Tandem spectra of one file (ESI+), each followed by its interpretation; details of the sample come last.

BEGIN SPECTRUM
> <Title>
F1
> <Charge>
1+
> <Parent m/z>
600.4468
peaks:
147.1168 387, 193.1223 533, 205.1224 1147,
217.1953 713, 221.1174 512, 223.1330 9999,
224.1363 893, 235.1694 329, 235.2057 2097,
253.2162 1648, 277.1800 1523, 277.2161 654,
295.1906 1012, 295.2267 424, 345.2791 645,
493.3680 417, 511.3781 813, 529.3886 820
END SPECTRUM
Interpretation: C33H62NO8+; most likely C33H58O8 as [M+NH4]+. No structure assigned. Estimated probability 0.90. It comes off at 7.4 min.
Assigned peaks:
  193.1223 = C12H17O2+
  205.1224 = C13H17O2+
  217.1953 = C16H25+
  221.1174 = C13H17O3+
  223.1330 = C13H19O3+
  235.2057 = C16H27O+
  253.2162 = C16H29O2+
  277.1800 = C17H25O3+
  277.2161 = C18H29O2+
  295.1906 = C17H27O4+
  295.2267 = C18H31O3+
  511.3781 = C33H51O4+ loss of H11NO4
  529.3886 = C33H53O5+ loss of H9NO3

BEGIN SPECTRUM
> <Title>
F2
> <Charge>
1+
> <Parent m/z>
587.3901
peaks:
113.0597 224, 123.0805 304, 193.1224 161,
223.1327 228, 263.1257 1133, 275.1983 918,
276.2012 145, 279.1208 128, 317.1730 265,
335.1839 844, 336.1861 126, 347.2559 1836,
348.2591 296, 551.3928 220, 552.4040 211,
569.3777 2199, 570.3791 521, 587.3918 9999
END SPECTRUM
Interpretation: Ion formula probably C33H56NaO7+. Another ion of the same compound would help confirm this. Estimated probability 0.71. It comes off at 7.4 min.
Assigned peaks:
  113.0597 = C6H9O2+
  123.0805 = C8H11O+
  193.1224 = C12H17O2+
  223.1327 = C13H19O3+
  263.1257 = C13H20NaO4+
  275.1983 = C16H28NaO2+
  279.1208 = C13H20NaO5+
  317.1730 = C17H26NaO4+
  335.1839 = C17H28NaO5+
  347.2559 = C20H36NaO3+
  587.3918 = C33H56NaO7+ precursor

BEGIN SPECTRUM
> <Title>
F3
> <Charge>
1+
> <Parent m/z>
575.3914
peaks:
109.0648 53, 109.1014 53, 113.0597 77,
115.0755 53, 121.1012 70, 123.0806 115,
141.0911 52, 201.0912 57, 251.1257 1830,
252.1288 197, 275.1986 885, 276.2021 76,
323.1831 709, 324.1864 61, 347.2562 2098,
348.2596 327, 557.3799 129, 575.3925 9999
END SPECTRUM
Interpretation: C32H56NaO7+; most likely C32H56O7 as [M+Na]+. No structure assigned. This scan alone may not settle the call. Estimated probability 0.86. It comes off at 7.4 min.
Assigned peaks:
  123.0806 = C8H11O+
  251.1257 = C12H20NaO4+
  275.1986 = C16H28NaO2+
  323.1831 = C16H28NaO5+
  347.2562 = C20H36NaO3+
  557.3799 = C32H54NaO6+ loss of H2O
  575.3925 = C32H56NaO7+ precursor

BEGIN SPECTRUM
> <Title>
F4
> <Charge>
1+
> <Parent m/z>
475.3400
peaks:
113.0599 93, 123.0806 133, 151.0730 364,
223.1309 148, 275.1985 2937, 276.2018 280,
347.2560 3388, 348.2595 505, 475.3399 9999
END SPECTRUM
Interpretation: C27H48NaO5+; most likely C27H48O5 as [M+Na]+. No structure assigned. Another ion of the same compound would help confirm this. Estimated probability 0.88. It comes off at 7.5 min.
Assigned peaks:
  151.0730 = C7H12NaO2+
  223.1309 = C11H20NaO3+
  275.1985 = C16H28NaO2+
  347.2560 = C20H36NaO3+ loss of C7H12O2
  475.3399 = C27H48NaO5+ precursor

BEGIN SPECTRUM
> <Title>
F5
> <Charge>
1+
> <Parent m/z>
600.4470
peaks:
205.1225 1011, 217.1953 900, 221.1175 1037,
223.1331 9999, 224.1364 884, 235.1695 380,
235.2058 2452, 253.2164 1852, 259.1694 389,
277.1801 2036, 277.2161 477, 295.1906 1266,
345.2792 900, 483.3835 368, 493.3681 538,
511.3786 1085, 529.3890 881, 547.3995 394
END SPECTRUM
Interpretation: C33H62NO8+; most likely C33H58O8 as [M+NH4]+. No structure assigned. Estimated probability 0.90. It comes off at 7.5 min.
Assigned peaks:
  205.1225 = C13H17O2+
  217.1953 = C16H25+
  221.1175 = C13H17O3+
  223.1331 = C13H19O3+
  235.2058 = C16H27O+
  253.2164 = C16H29O2+
  277.1801 = C17H25O3+
  277.2161 = C18H29O2+
  295.1906 = C17H27O4+
  511.3786 = C33H51O4+ loss of H11NO4
  529.3890 = C33H53O5+ loss of H9NO3

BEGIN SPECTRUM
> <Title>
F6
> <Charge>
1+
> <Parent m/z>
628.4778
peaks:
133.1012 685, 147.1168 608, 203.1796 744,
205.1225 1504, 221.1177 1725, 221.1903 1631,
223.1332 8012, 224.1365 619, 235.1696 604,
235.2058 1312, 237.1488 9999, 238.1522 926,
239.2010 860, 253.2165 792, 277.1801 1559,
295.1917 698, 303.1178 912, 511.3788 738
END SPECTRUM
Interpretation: C35H66NO8+; most likely C35H62O8 as [M+NH4]+. No structure assigned. This scan alone may not settle the call. Estimated probability 0.82. It comes off at 7.5 min.
Assigned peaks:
  133.1012 = C10H13+
  147.1168 = C11H15+
  203.1796 = C15H23+
  205.1225 = C13H17O2+
  221.1177 = C13H17O3+
  221.1903 = C15H25O+
  223.1332 = C13H19O3+
  235.1696 = C15H23O2+
  235.2058 = C16H27O+
  237.1488 = C14H21O3+
  239.2010 = C15H27O2+
  253.2165 = C16H29O2+
  277.1801 = C17H25O3+
  295.1917 = C17H27O4+
  511.3788 = C33H51O4+ loss of C2H15NO4

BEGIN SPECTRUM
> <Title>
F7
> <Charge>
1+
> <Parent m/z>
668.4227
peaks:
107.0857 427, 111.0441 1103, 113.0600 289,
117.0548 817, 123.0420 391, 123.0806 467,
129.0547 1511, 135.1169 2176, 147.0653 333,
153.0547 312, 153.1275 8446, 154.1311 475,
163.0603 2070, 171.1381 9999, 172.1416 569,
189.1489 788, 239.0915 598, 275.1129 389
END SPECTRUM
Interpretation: Tentatively Rha-Rha-C10-C10, CCCCCCCC(CC(=O)O)OC(=O)CC(CCCCCCC)OC1OC(C)C(O)C(O)C1OC1OC(C)C(O)C(O)C1O or a related isomer (C32H58O13, [M+NH4]+). Estimated probability 0.52. It comes off at 7.5 min.
Chance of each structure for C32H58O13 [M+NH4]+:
  Rha-Rha-C10-C10, CCCCCCCC(CC(=O)O)OC(=O)CC(CCCCCCC)OC1OC(C)C(O)C(O)C1OC1OC(C)C(O)C(O)C1O: 35%
  CCCCCCCC(CC(=O)O)OC(=O)CC(CCCCCCC)OC1OC(C)C(O)C(OC2OC(C)C(O)C(O)C2O)C1O: 9%
  other: 56%
Assigned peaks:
  107.0857 = C8H11+
  111.0441 = C6H7O2+
  117.0548 = C5H9O3+
  123.0806 = C8H11O+
  129.0547 = C6H9O3+
  135.1169 = C10H15+
  153.1275 = C10H17O+
  163.0603 = C6H11O5+
  171.1381 = C10H19O2+
  189.1489 = C10H21O3+
  239.0915 = C12H15O5+

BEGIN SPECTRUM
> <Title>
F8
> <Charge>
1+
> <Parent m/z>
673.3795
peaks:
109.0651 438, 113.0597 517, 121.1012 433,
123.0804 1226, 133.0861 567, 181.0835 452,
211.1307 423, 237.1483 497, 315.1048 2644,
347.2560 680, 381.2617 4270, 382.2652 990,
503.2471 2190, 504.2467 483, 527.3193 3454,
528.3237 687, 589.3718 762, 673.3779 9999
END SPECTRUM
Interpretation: Tentatively Rha-Rha-C10-C10, CCCCCCCC(CC(=O)O)OC(=O)CC(CCCCCCC)OC1OC(C)C(O)C(O)C1OC1OC(C)C(O)C(O)C1O or a related isomer (C32H58O13, [M+Na]+). Likely class: Fatty Acyls. Estimated probability 0.61. It comes off at 7.5 min.
Chance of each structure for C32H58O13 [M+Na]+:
  Rha-Rha-C10-C10, CCCCCCCC(CC(=O)O)OC(=O)CC(CCCCCCC)OC1OC(C)C(O)C(O)C1OC1OC(C)C(O)C(O)C1O: 61%
  CCCCCCCC(CC(=O)O)OC(=O)CC(CCCCCCC)OC1OC(C)C(O)C(OC2OC(C)C(O)C(O)C2O)C1O: 6%
  CCCCCCCC(CC(=O)O)OC(=O)CC(CCCCCCC)OC1(OC2OC(C)C(O)C(O)C2O)COC(C)C(O)C1O: 5%
  CCCCCC(C)C(CC(=O)O)OC(=O)CC(OC1OC(C)C(O)C(O)C1OC1OC(C)C(O)C(O)C1O)C(C)CCCCC: 4%
  other: 24%
Assigned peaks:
  109.0651 = C7H9O+
  113.0597 = C6H9O2+
  121.1012 = C9H13+
  123.0804 = C8H11O+
  133.0861 = C6H13O3+
  181.0835 = C8H14NaO3+
  211.1307 = C10H20NaO3+
  237.1483 = C14H21O3+
  315.1048 = C12H20NaO8+
  347.2560 = C20H36NaO3+
  381.2617 = C20H38NaO5+
  527.3193 = C26H48NaO9+ loss of C6H10O4
  673.3779 = C32H58NaO13+ precursor

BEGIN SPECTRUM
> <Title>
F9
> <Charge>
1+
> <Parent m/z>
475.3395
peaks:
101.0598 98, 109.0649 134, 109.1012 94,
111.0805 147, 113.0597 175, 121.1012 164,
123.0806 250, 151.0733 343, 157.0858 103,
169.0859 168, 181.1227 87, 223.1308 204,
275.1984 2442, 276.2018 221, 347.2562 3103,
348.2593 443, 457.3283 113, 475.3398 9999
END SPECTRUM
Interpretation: C27H48NaO5+; most likely C27H48O5 as [M+Na]+. No structure assigned. Another ion of the same compound would help confirm this. Estimated probability 0.88. It comes off at 7.5 min.
Assigned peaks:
  109.0649 = C7H9O+
  111.0805 = C7H11O+
  113.0597 = C6H9O2+
  121.1012 = C9H13+
  123.0806 = C8H11O+
  151.0733 = C7H12NaO2+
  169.0859 = C9H13O3+
  223.1308 = C11H20NaO3+
  275.1984 = C16H28NaO2+
  347.2562 = C20H36NaO3+ loss of C7H12O2
  475.3398 = C27H48NaO5+ precursor

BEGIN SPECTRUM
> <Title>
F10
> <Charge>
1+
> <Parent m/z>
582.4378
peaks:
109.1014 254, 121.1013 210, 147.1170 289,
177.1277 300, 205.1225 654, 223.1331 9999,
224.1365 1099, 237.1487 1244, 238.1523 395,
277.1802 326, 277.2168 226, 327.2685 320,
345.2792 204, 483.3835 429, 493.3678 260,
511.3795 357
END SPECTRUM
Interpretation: Ion formula probably C33H60NO7+. Estimated probability 0.53. It comes off at 7.6 min.
Assigned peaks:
  205.1225 = C13H17O2+
  223.1331 = C13H19O3+
  237.1487 = C14H21O3+
  483.3835 = C32H51O3+ loss of CH9NO4

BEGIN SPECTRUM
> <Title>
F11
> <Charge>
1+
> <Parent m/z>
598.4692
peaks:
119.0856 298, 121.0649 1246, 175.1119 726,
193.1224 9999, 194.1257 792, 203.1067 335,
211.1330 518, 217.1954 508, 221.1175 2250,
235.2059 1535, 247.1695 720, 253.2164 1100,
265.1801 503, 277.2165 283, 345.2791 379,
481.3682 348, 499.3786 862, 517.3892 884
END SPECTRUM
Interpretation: By mass alone: 121.0649 C8H9O+. Formula candidates: C34H64NO7+, score 0.46. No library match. It comes off at 7.6 min.

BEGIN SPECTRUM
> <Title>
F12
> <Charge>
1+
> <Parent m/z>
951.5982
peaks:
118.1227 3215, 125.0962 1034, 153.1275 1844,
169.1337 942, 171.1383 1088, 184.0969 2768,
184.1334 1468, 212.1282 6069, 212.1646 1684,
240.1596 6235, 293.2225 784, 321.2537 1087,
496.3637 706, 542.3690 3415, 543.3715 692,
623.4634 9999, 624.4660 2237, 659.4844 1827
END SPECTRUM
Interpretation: By mass alone: 171.1383 C10H19O2+, 169.1337 C9H17N2O+, 153.1275 C10H17O+, 125.0962 C8H13O+, 118.1227 C6H16NO+. Formula: undetermined. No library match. It comes off at 7.6 min.

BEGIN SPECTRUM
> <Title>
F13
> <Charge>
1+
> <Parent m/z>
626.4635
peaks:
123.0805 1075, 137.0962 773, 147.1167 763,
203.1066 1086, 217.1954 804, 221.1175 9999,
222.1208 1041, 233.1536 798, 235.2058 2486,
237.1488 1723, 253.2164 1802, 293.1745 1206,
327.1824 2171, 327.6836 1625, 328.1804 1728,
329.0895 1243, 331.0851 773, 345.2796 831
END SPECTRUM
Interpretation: Formula candidates: C35H64NO8+, score 0.55. If C35H64NO8+: assigned ions: 345.2796 C23H37O2+, 293.1745 C17H25O4+, 253.2164 C16H29O2+, 237.1488 C14H21O3+, 235.2058 C16H27O+, 233.1536 C15H21O2+, 221.1175 C13H17O3+, 217.1954 C16H25+, 203.1066 C13H15O2+, 147.1167 C11H15+, 137.0962 C9H13O+, 123.0805 C8H11O+. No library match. It comes off at 7.6 min.

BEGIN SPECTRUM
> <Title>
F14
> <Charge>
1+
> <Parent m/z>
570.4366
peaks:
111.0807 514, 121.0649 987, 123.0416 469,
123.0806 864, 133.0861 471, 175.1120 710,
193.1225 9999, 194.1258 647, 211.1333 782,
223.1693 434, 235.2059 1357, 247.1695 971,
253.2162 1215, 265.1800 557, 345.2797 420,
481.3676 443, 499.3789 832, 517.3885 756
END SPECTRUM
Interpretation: C32H60NO7+; most likely C32H56O7 as [M+NH4]+. No structure assigned. Estimated probability 0.90. It comes off at 7.7 min.
Assigned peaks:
  111.0807 = C7H11O+
  121.0649 = C8H9O+
  123.0806 = C8H11O+
  175.1120 = C12H15O+
  193.1225 = C12H17O2+
  211.1333 = C12H19O3+
  223.1693 = C14H23O2+
  235.2059 = C16H27O+
  247.1695 = C16H23O2+
  253.2162 = C16H29O2+
  265.1800 = C16H25O3+
  481.3676 = C32H49O3+ loss of H11NO4
  499.3789 = C32H51O4+ loss of H9NO3
  517.3885 = C32H53O5+ loss of 2 H2O + NH3

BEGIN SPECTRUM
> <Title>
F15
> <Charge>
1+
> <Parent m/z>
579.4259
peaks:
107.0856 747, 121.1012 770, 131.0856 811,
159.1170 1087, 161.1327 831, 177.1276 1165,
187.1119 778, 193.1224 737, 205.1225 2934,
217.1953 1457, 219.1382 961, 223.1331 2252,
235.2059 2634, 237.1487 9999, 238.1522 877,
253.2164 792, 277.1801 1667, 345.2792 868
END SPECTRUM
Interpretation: Ion formula probably C34H59O7+. Estimated probability 0.67. It comes off at 7.7 min.
Assigned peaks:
  107.0856 = C8H11+
  121.1012 = C9H13+
  131.0856 = C10H11+
  159.1170 = C12H15+
  161.1327 = C12H17+
  177.1276 = C12H17O+
  187.1119 = C13H15O+
  193.1224 = C12H17O2+
  205.1225 = C13H17O2+
  217.1953 = C16H25+
  219.1382 = C14H19O2+
  223.1331 = C13H19O3+
  235.2059 = C16H27O+
  237.1487 = C14H21O3+
  253.2164 = C16H29O2+
  277.1801 = C17H25O3+
  345.2792 = C23H37O2+

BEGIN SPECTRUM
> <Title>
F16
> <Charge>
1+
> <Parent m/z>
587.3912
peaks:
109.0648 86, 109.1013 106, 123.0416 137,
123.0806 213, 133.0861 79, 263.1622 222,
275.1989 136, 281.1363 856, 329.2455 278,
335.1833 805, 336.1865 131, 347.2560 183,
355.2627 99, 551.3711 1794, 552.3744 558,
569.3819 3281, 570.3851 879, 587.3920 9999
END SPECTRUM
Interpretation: Ion formula probably C33H56NaO7+. Estimated probability 0.61. It comes off at 7.8 min.
Assigned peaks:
  123.0416 = C5H8NaO2+
  123.0806 = C8H11O+
  263.1622 = C14H24NaO3+
  275.1989 = C16H28NaO2+
  281.1363 = C13H22NaO5+
  329.2455 = C20H34NaO2+
  335.1833 = C17H28NaO5+
  347.2560 = C20H36NaO3+
  569.3819 = C33H54NaO6+ loss of H2O
  587.3920 = C33H56NaO7+ precursor

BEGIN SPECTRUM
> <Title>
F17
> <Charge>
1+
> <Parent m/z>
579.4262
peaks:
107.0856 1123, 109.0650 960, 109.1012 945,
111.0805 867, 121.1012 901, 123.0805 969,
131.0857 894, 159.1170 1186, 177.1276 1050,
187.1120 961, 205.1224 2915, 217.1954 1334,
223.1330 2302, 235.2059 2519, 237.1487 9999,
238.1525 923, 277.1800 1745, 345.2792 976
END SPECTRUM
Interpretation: Ion formula probably C34H59O7+. Estimated probability 0.67. It comes off at 7.8 min.
Assigned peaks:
  107.0856 = C8H11+
  109.0650 = C7H9O+
  109.1012 = C8H13+
  111.0805 = C7H11O+
  121.1012 = C9H13+
  123.0805 = C8H11O+
  131.0857 = C10H11+
  159.1170 = C12H15+
  177.1276 = C12H17O+
  187.1120 = C13H15O+
  205.1224 = C13H17O2+
  217.1954 = C16H25+
  223.1330 = C13H19O3+
  235.2059 = C16H27O+
  237.1487 = C14H21O3+
  277.1800 = C17H25O3+
  345.2792 = C23H37O2+

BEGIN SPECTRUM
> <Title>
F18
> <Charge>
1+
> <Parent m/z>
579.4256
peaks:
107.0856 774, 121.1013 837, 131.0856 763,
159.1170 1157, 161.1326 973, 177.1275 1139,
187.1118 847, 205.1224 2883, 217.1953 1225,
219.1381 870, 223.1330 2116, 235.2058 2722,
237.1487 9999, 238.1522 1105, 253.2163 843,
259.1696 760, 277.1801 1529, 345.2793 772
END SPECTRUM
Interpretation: Ion formula probably C34H59O7+. Estimated probability 0.67. It comes off at 7.9 min.
Assigned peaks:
  107.0856 = C8H11+
  121.1013 = C9H13+
  131.0856 = C10H11+
  159.1170 = C12H15+
  161.1326 = C12H17+
  177.1275 = C12H17O+
  187.1118 = C13H15O+
  205.1224 = C13H17O2+
  217.1953 = C16H25+
  219.1381 = C14H19O2+
  223.1330 = C13H19O3+
  235.2058 = C16H27O+
  237.1487 = C14H21O3+
  253.2163 = C16H29O2+
  259.1696 = C17H23O2+
  277.1801 = C17H25O3+
  345.2793 = C23H37O2+

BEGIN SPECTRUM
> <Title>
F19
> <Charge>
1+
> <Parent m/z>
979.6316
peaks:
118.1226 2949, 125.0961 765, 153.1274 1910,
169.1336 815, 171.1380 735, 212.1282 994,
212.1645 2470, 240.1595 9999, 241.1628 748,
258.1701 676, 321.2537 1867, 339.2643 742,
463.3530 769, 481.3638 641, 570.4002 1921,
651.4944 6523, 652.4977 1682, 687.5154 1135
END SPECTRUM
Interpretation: C49H91N2O17+; most likely C49H90N2O17 as [M+H]+. No structure assigned. Estimated probability 0.85. It comes off at 7.9 min.
Assigned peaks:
  118.1226 = C6H16NO+
  125.0961 = C8H13O+
  153.1274 = C10H17O+
  169.1336 = C9H17N2O+
  171.1380 = C10H19O2+
  212.1282 = C11H18NO3+
  212.1645 = C12H22NO2+
  240.1595 = C13H22NO3+
  258.1701 = C13H24NO4+
  321.2537 = C19H33N2O2+
  339.2643 = C19H35N2O3+
  463.3530 = C27H47N2O4+
  481.3638 = C27H49N2O5+
  570.4002 = C31H56NO8+
  651.4944 = C37H67N2O7+
  687.5154 = C37H71N2O9+

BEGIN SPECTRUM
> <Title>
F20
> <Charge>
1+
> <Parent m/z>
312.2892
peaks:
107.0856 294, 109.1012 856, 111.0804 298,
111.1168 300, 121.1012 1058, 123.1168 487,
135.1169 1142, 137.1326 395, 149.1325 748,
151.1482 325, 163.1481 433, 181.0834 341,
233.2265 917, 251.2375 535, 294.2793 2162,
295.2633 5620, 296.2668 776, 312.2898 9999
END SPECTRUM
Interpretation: Likely the lipid NAE 17:1 (C19H37NO2, [M+H]+). Estimated probability 0.84. It comes off at 7.9 min.
Assigned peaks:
  107.0856 = C8H11+
  109.1012 = C8H13+
  111.0804 = C7H11O+
  111.1168 = C8H15+
  121.1012 = C9H13+ loss of C10H25NO2
  123.1168 = C9H15+ loss of C10H23NO2
  135.1169 = C10H15+ loss of C9H23NO2
  137.1326 = C10H17+ loss of C9H21NO2
  149.1325 = C11H17+ loss of C8H21NO2
  151.1482 = C11H19+ loss of C8H19NO2
  163.1481 = C12H19+ loss of C7H19NO2
  233.2265 = C17H29+ loss of C2H9NO2
  251.2375 = C17H31O+ loss of C2H7NO
  294.2793 = C19H36NO+ loss of H2O
  295.2633 = C19H35O2+ loss of NH3
  312.2898 = C19H38NO2+ precursor

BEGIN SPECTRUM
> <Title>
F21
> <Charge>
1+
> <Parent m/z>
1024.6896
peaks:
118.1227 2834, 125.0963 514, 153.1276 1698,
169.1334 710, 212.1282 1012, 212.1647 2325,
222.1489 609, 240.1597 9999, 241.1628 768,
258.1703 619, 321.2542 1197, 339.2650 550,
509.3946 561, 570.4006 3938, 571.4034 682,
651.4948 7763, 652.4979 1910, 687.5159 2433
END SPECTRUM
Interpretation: By mass alone: 169.1334 C9H17N2O+, 153.1276 C10H17O+, 125.0963 C8H13O+, 118.1227 C6H16NO+. Formula: undetermined. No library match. It comes off at 8.0 min.

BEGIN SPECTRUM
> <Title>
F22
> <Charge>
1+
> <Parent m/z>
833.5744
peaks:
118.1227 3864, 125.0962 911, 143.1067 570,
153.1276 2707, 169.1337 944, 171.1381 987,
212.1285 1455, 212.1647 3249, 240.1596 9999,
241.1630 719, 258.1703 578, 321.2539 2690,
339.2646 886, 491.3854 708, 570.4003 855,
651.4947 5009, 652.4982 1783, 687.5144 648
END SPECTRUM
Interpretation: C43H81N2O13+; most likely C43H80N2O13 as [M+H]+. No structure assigned. Estimated probability 0.87. It comes off at 8.0 min.
Assigned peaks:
  118.1227 = C6H16NO+
  125.0962 = C8H13O+
  143.1067 = C8H15O2+
  153.1276 = C10H17O+
  169.1337 = C9H17N2O+
  171.1381 = C10H19O2+
  212.1285 = C11H18NO3+
  212.1647 = C12H22NO2+
  240.1596 = C13H22NO3+
  258.1703 = C13H24NO4+
  321.2539 = C19H33N2O2+
  339.2646 = C19H35N2O3+
  491.3854 = C29H51N2O4+
  570.4003 = C31H56NO8+
  651.4947 = C37H67N2O7+ loss of C6H14O6
  687.5144 = C37H71N2O9+ loss of C6H10O4

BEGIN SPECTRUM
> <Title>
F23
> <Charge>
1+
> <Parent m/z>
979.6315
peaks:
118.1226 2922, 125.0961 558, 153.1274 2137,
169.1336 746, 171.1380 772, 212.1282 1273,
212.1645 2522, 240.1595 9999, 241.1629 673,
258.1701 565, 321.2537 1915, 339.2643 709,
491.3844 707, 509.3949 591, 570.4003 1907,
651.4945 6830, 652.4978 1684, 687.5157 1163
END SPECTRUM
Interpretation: C49H91N2O17+; most likely C49H90N2O17 as [M+H]+. No structure assigned. Estimated probability 0.85. It comes off at 8.0 min.
Assigned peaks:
  118.1226 = C6H16NO+
  125.0961 = C8H13O+
  153.1274 = C10H17O+
  169.1336 = C9H17N2O+
  171.1380 = C10H19O2+
  212.1282 = C11H18NO3+
  212.1645 = C12H22NO2+
  240.1595 = C13H22NO3+
  258.1701 = C13H24NO4+
  321.2537 = C19H33N2O2+
  339.2643 = C19H35N2O3+
  491.3844 = C29H51N2O4+
  509.3949 = C29H53N2O5+
  570.4003 = C31H56NO8+
  651.4945 = C37H67N2O7+
  687.5157 = C37H71N2O9+

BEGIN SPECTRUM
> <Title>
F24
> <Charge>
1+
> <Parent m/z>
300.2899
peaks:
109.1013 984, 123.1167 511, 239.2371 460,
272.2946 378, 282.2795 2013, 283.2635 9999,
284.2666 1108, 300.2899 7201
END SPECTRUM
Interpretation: Tentatively Palmitoylethanolamide, CCCCCCCCCCCCCCCC(=O)NCCO or a related isomer (C18H37NO2, [M+H]+). Estimated probability 0.70. It comes off at 8.0 min.
Chance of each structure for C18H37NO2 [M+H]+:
  Palmitoylethanolamide, CCCCCCCCCCCCCCCC(=O)NCCO: 70%
  2-aminoethyl hexadecanoate, CCCCCCCCCCCCCCCC(=O)OCCN: 4%
  other: 26%
Assigned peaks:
  109.1013 = C8H13+ loss of C10H25NO2
  123.1167 = C9H15+ loss of C9H23NO2
  239.2371 = C16H31O+ loss of C2H7NO
  282.2795 = C18H36NO+ loss of H2O
  283.2635 = C18H35O2+ loss of NH3
  300.2899 = C18H38NO2+ precursor

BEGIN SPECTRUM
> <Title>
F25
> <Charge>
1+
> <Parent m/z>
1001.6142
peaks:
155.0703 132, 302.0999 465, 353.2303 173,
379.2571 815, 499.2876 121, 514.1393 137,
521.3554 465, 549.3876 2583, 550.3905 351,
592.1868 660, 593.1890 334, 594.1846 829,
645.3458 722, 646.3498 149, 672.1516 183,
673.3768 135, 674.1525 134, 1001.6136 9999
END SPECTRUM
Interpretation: Ion formula probably C49H90N2NaO17+. It comes off at 8.0 min.

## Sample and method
Organism: Variovorax sp. YR750
Acquired on: Q Exactive
Study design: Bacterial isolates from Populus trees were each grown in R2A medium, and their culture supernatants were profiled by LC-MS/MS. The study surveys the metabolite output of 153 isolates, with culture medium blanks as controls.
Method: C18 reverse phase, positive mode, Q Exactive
Extract: methanol-water (1:1)
Material: culture supernatant
Strain: Variovorax sp. YR750
Medium: R2A
Data set: Populus trees 153 microbial isolates
